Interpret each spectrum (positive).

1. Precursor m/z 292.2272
106.0655 8 C7H8N+
107.0697 5
149.1201 22 C10H15N+•
150.1262 6
162.1272 7 C11H16N+
163.1352 5
174.1293 6
234.1508 8
246.2199 24
247.2265 6
262.1831 6
274.2162 100 C18H28NO+ (loss of H2O)
275.2205 16
276.2213 4
292.2267 55 C18H30NO2+ precursor
ID: Likely formula C18H29NO2 ([M+H]+, ion C18H30NO2+). A better scan would help confirm this. Confidence 0.91. tR 4.9 min.

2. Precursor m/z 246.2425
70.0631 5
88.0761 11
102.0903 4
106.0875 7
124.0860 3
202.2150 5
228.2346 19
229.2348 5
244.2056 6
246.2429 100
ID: Composition C14H32NO2+; not identified further. A better scan would help confirm this. tR 5.1 min.

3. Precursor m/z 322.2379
122.0589 4
123.0679 2
136.0756 5 C8H10NO+
150.0910 2
178.1230 2
179.1316 9
180.1327 1
192.1376 4 C12H18NO+
206.1547 2
262.2188 8
263.2210 2
290.2121 53 C18H28NO2+ (loss of CH4O)
291.2162 11
292.2194 1
322.2379 100 C19H32NO3+ precursor
ID: [M+H]+ of C19H31NO3; a weak lead is methyl 12-(5-hydroxy-6-methyl-2-pyridinyl)dodecanoate, COC(=O)CCCCCCCCCCCc1ccc(O)c(C)n1 or something close to it. Confidence 0.50. tR 5.3 min.
Ranked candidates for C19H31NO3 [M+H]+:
- methyl 12-(5-hydroxy-6-methyl-2-pyridinyl)dodecanoate, COC(=O)CCCCCCCCCCCc1ccc(O)c(C)n1: 0.27
- other: 0.73

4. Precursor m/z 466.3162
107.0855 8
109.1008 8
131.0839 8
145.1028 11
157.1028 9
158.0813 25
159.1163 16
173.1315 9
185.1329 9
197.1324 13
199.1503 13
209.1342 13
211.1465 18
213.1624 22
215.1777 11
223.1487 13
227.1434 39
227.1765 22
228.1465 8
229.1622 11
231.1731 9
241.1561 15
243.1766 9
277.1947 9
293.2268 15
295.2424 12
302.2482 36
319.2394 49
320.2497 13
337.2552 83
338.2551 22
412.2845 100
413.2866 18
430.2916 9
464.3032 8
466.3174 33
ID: Composition C26H44NO6+; not identified further. A better scan would help confirm this. tR 5.3 min.

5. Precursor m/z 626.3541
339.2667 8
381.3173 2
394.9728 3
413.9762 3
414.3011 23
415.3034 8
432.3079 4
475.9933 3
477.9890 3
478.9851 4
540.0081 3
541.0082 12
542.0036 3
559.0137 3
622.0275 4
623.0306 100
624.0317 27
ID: Likely formula C32H51NO11 ([M+H]+, ion C32H52NO11+). Much of the strong signal is not assigned to this ion. tR 5.4 min.

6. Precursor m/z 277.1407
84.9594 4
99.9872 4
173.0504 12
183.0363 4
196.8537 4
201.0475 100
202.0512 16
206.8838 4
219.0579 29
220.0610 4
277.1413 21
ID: Composition C14H22NaO4+; not identified further. This ion alone may not settle the call. Much of the strong signal is not assigned to this ion. tR 5.5 min.

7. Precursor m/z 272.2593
70.0664 5
84.9604 7
86.0591 14 C4H8NO+
88.0760 7 C4H10NO+
100.0760 20 C5H10NO+
106.0848 7
254.2481 100 C16H32NO+ (loss of H2O)
255.2498 15
256.2603 14
272.2566 14 C16H34NO2+ precursor
ID: Best ion formula, uncertain: C16H34NO2+. A better scan would help confirm this. Confidence 0.70. tR 5.9 min.
Ranked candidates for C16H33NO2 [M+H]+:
- 2-(Dodecyldimethylammonio)acetate, CCCCCCCCCCCC[N+](C)(C)CC(=O)[O-]: 0.28
- 4-dodecyl-4-oxidomorpholin-4-ium, CCCCCCCCCCCC[N+]1([O-])CCOCC1: 0.04
- other: 0.68

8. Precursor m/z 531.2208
199.0201 5
309.1837 33 C21H25O2+
310.1890 8
311.1970 2
327.1957 3
355.1882 89 C20H28NaO4+
356.1920 20
357.1946 3
373.2008 4
485.2155 9 C25H34NaO8+ (loss of CH2O2)
486.2163 4
531.2208 100 C26H36NaO10+ precursor
ID: Likely formula C26H36O10 ([M+Na]+, ion C26H36NaO10+). Confidence 0.90. tR 6.0 min.

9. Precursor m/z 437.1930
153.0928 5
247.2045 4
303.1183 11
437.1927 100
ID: Best ion formula, uncertain: C24H30NaO6+. A better scan would help confirm this. tR 6.3 min.

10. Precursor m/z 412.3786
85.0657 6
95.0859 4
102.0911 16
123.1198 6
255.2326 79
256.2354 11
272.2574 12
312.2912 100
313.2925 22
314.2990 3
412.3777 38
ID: Composition C25H50NO3+; not identified further. A better scan would help confirm this. tR 7.1 min.

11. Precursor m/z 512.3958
95.0844 4
102.0922 11 C5H12NO+
123.1163 14 C9H15+
255.2321 36 C16H31O2+
256.2362 9
272.2569 4
312.2904 100 C19H38NO2+
313.2946 17
314.2972 6
338.3067 5
429.3207 6 C24H45O6+ (loss of C5H9N)
430.3220 4
512.3949 24 C29H54NO6+ precursor
ID: Likely formula C29H53NO6 ([M+H]+, ion C29H54NO6+). A better scan would help confirm this. Confidence 0.71. tR 7.3 min.
Ranked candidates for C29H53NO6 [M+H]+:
- CCCCCCCCCCCCCC(=O)OCCN1C(C)(C)CC(OC(=O)CCC(=O)O)CC1(C)C (in silico): 0.13
- other: 0.87

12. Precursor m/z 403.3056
71.0863 6 C5H11+
81.0699 7 C6H9+
83.0833 6
85.1016 10 C6H13+
95.0855 23 C7H11+
99.0434 6 C5H7O2+
109.1016 15 C8H13+
111.0093 12
111.0451 16
123.1152 8
129.0185 100 C5H5O4+
129.0530 18
130.0230 6
139.0026 36
147.0648 8 C6H11O4+
157.0120 25
185.0810 48 C9H13O4+
239.2389 8
283.2579 5
311.2941 13 C20H39O2+ (loss of C2H4O4)
312.3006 8
343.2233 10
345.2391 9
ID: Best ion formula, uncertain: C22H43O6+. This ion alone may not settle the call. Confidence 0.58. tR 8.1 min.

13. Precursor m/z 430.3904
80.9495 2
97.1026 3
138.9891 3
311.2950 100 C20H39O2+
312.2990 24
430.3883 11 C25H52NO4+ precursor
ID: Best ion formula, uncertain: C25H52NO4+. Confidence 0.77. tR 8.1 min.

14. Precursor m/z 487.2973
263.0470 34 C13H12O4P+
264.0507 4
319.1096 75 C17H20O4P+
320.1111 14
375.1722 100 C21H28O4P+
376.1751 25
377.1790 4
431.2344 11 C25H36O4P+ (loss of C4H8)
432.2357 5
ID: [M+H]+ of C29H43O4P; best candidate, uncertain: CC(C)(C)c1cc2c(c(C(C)(C)C)c1)OP(=O)(O)Oc1c(cc(C(C)(C)C)cc1C(C)(C)C)C2. Confidence 0.53. tR 8.2 min.
Ranked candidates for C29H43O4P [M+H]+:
- CC(C)(C)c1cc2c(c(C(C)(C)C)c1)OP(=O)(O)Oc1c(cc(C(C)(C)C)cc1C(C)(C)C)C2: 0.53
- CC(C)(C)c1ccc2c(C(C)(C)C)c1Cc1c(C(C)(C)C)ccc(c1C(C)(C)C)OP(=O)(O)O2: 0.04
- COP1(=O)Oc2c(cc(C(C)(C)C)cc2C(C)(C)C)-c2cc(C(C)(C)C)cc(C(C)(C)C)c2O1: 0.04
- CC(C)(C)c1cc2c(c(C(C)(C)C)c1)Cc1c(cc(C(C)(C)C)cc1C(C)(C)C)OP(=O)(O)O2: 0.04
- other: 0.35

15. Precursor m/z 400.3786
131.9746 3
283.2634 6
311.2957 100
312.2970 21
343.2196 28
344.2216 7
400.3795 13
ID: Composition C24H50NO3+; not identified further. tR 8.3 min.

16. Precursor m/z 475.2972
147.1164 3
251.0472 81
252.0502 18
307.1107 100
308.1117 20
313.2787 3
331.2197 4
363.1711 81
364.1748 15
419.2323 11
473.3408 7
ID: Likely formula C28H43O4P ([M+H]+, ion C28H44O4P+). tR 8.4 min.

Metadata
Organism: Homo sapiens
MS platform: maXis
Preparation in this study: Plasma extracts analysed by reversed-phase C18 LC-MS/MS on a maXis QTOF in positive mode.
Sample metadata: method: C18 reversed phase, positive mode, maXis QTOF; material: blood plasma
Project: ONR - Human-Plasma - QTOF
